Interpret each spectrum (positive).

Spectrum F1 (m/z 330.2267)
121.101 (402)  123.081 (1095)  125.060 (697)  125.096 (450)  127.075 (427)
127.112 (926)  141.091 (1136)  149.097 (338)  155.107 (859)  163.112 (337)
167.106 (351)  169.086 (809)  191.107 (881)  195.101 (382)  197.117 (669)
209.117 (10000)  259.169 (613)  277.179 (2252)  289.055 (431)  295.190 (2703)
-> Low-mass fragments fit 155.107 C9H15O2+, 141.091 C8H13O2+, 127.112 C8H15O+, 125.060 C7H9O2+, 123.081 C8H11O+. Elutes at 192 s.

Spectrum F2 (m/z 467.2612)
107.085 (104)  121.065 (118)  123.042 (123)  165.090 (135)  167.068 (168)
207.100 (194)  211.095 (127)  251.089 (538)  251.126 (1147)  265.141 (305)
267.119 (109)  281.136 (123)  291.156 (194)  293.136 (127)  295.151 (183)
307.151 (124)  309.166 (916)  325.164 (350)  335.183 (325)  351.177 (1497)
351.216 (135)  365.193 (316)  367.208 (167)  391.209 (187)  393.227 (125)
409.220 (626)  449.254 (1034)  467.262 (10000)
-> Low-mass fragments fit 121.065 C8H9O+, 107.085 C8H11+. Elutes at 195 s.

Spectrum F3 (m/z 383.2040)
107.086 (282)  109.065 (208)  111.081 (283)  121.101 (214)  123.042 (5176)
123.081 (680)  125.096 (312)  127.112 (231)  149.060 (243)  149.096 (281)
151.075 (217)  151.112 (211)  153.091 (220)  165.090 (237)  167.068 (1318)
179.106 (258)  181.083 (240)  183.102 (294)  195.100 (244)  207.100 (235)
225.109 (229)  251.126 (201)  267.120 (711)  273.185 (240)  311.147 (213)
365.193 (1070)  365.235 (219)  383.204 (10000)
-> Low-mass fragments fit 149.096 C10H13O+, 125.096 C8H13O+, 123.081 C8H11O+, 111.081 C7H11O+, 107.086 C8H11+. Elutes at 192 s.

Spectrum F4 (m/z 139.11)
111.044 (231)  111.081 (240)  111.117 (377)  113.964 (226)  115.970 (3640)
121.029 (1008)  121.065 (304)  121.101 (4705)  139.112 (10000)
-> Low-mass fragments fit 111.081 C7H11O+. Elutes at 190 s.

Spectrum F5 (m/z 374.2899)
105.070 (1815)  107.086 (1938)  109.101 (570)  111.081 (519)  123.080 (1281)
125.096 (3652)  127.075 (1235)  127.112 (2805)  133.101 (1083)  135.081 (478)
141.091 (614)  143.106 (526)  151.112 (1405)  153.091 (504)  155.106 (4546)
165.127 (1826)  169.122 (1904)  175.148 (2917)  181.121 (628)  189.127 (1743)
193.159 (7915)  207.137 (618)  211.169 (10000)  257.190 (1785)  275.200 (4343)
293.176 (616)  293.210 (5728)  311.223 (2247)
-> Low-mass fragments fit 169.122 C10H17O2+, 165.127 C11H17O+, 155.106 C9H15O2+, 151.112 C10H15O+, 133.101 C10H13+, 127.112 C8H15O+, 127.075 C7H11O2+, 125.096 C8H13O+, 123.080 C8H11O+, 111.081 C7H11O+, 109.101 C8H13+, 107.086 C8H11+, 105.070 C8H9+. Elutes at 200 s.

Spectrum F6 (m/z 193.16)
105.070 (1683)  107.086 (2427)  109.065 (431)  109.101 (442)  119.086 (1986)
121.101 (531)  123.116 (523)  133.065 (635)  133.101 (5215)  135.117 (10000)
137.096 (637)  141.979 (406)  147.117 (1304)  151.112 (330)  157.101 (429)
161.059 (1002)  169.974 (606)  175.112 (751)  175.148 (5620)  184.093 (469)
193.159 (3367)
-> Low-mass fragments fit 147.117 C11H15+, 137.096 C9H13O+, 135.117 C10H15+, 133.101 C10H13+, 123.116 C9H15+, 119.086 C9H11+, 107.086 C8H11+, 105.070 C8H9+. Elutes at 203 s.

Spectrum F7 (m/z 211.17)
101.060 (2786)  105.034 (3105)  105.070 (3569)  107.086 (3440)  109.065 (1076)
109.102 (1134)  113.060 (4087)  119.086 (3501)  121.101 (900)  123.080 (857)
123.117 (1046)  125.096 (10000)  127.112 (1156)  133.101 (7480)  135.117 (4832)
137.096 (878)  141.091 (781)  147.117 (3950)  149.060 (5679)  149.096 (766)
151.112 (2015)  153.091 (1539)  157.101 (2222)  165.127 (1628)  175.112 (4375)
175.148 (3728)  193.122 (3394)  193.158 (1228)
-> Low-mass fragments fit 165.127 C11H17O+, 151.112 C10H15O+, 141.091 C8H13O2+, 137.096 C9H13O+, 135.117 C10H15+, 127.112 C8H15O+, 125.096 C8H13O+, 123.117 C9H15+, 123.080 C8H11O+, 113.060 C6H9O2+, 109.102 C8H13+, 109.065 C7H9O+, 107.086 C8H11+, 101.060 C5H9O2+. Elutes at 203 s.

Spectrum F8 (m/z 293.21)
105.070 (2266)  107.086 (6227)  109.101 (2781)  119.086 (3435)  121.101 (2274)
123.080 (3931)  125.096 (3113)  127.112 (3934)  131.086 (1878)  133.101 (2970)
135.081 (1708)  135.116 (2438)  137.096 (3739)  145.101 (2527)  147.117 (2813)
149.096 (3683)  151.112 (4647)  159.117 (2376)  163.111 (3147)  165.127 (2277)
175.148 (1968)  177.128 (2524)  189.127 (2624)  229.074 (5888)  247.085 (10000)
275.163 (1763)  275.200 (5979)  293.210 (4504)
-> Low-mass fragments fit 165.127 C11H17O+, 163.111 C11H15O+, 159.117 C12H15+, 151.112 C10H15O+, 149.096 C10H13O+, 147.117 C11H15+, 145.101 C11H13+, 137.096 C9H13O+, 135.116 C10H15+, 135.081 C9H11O+, 133.101 C10H13+, 131.086 C10H11+, 127.112 C8H15O+, 125.096 C8H13O+, 123.080 C8H11O+, 119.086 C9H11+, 109.101 C8H13+, 107.086 C8H11+, 105.070 C8H9+. Elutes at 196 s.

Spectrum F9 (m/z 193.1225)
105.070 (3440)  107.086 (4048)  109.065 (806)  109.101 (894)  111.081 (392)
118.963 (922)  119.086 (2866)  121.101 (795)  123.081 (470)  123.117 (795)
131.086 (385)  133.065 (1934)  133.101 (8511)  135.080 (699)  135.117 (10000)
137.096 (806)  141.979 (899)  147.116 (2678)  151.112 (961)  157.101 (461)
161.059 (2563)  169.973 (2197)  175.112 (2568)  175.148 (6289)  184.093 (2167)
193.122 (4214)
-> Low-mass fragments fit 151.112 C10H15O+, 147.116 C11H15+, 137.096 C9H13O+, 135.117 C10H15+, 133.101 C10H13+, 123.117 C9H15+, 119.086 C9H11+, 109.101 C8H13+, 109.065 C7H9O+, 107.086 C8H11+, 105.070 C8H9+. Elutes at 201 s.

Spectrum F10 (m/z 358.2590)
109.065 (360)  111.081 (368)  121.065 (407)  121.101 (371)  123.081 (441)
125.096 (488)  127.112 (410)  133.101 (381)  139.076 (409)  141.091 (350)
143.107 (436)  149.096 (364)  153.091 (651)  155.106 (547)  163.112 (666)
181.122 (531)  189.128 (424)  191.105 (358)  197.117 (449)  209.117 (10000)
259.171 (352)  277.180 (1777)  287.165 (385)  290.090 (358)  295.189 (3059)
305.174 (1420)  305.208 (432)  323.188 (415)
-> No confident match or formula. Elutes at 203 s.

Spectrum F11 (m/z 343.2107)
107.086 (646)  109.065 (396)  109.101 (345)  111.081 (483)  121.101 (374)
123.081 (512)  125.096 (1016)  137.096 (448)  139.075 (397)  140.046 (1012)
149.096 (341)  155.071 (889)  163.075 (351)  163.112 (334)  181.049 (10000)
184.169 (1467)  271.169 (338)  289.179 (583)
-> Low-mass fragments fit 155.071 C8H11O3+, 125.096 C8H13O+, 123.081 C8H11O+, 107.086 C8H11+. Elutes at 196 s.

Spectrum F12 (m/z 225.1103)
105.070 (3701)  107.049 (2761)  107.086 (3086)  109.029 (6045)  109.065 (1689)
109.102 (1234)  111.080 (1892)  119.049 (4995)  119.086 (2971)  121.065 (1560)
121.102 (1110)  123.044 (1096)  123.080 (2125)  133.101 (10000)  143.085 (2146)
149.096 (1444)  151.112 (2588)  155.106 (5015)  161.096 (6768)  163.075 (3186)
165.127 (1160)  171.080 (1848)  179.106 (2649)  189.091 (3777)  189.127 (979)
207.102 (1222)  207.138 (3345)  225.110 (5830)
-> Low-mass fragments fit 165.127 C11H17O+, 155.106 C9H15O2+, 151.112 C10H15O+, 133.101 C10H13+, 123.080 C8H11O+, 121.065 C8H9O+, 111.080 C7H11O+, 109.102 C8H13+, 109.065 C7H9O+. Elutes at 189 s.

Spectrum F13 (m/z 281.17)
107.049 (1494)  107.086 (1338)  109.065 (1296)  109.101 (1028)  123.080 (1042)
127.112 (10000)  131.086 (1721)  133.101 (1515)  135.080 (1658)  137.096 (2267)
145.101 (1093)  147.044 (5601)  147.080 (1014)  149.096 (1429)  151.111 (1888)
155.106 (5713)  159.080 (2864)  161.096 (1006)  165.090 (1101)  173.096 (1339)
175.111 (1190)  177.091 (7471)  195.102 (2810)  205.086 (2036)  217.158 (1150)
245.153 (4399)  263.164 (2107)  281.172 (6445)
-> Low-mass fragments fit 149.096 C10H13O+, 145.101 C11H13+, 137.096 C9H13O+, 135.080 C9H11O+, 133.101 C10H13+, 131.086 C10H11+, 127.112 C8H15O+, 123.080 C8H11O+, 109.101 C8H13+, 109.065 C7H9O+, 107.086 C8H11+, 107.049 C7H7O+. Elutes at 202 s.

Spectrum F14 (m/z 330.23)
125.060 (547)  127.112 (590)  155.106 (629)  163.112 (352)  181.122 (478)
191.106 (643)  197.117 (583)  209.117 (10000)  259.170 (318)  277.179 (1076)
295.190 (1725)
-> Low-mass fragments fit 127.112 C8H15O+, 125.060 C7H9O2+. Elutes at 204 s.

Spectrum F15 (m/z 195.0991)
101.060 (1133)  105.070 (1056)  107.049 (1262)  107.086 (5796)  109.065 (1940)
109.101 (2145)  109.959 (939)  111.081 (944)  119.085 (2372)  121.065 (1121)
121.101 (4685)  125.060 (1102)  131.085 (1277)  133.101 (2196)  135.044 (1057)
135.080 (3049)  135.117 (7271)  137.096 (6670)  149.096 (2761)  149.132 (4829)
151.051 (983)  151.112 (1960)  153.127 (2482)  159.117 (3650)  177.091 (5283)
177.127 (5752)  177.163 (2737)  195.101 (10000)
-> Low-mass fragments fit 125.060 C7H9O2+, 121.065 C8H9O+, 109.101 C8H13+, 101.060 C5H9O2+. Elutes at 196 s.

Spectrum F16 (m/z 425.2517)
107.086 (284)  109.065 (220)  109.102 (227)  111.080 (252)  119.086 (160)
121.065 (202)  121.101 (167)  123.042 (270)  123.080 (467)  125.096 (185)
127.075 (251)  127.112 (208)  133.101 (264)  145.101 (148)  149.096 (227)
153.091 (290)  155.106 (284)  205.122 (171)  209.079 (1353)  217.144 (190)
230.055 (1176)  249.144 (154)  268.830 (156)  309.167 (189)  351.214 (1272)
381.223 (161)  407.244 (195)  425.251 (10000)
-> Low-mass fragments fit 155.106 C9H15O2+, 149.096 C10H13O+, 145.101 C11H13+, 133.101 C10H13+, 127.112 C8H15O+, 127.075 C7H11O2+, 125.096 C8H13O+, 123.080 C8H11O+, 121.065 C8H9O+, 119.086 C9H11+, 111.080 C7H11O+, 109.102 C8H13+, 109.065 C7H9O+, 107.086 C8H11+. Elutes at 199 s.

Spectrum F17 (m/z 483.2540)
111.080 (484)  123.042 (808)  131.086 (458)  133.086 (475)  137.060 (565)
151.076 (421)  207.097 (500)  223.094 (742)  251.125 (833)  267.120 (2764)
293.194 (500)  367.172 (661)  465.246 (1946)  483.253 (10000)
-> Low-mass fragments fit 137.060 C8H9O2+, 133.086 C6H13O3+, 131.086 C10H11+, 111.080 C7H11O+. Possible markers: 133.086 (polyethylene glycol unit). Elutes at 194 s.

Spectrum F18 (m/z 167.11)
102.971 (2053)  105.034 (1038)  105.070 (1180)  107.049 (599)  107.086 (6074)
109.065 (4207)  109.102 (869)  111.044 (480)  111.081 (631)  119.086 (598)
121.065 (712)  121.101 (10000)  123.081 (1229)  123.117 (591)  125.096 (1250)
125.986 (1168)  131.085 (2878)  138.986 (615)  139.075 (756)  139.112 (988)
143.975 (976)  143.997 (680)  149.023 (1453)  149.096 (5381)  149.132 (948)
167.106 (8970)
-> No confident match or formula. Elutes at 190 s.

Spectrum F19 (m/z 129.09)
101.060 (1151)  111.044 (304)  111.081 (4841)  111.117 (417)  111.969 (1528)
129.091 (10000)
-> Low-mass fragments fit 111.081 C7H11O+, 101.060 C5H9O2+. Elutes at 204 s.

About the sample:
The study covers: Homo sapiens, Felis catus
MS platform: qExactive
Extract: 70% methanol swab extract
Method: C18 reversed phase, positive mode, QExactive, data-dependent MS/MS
Title: Fermentation Festival Samples GNPS
Keywords: Fermentation
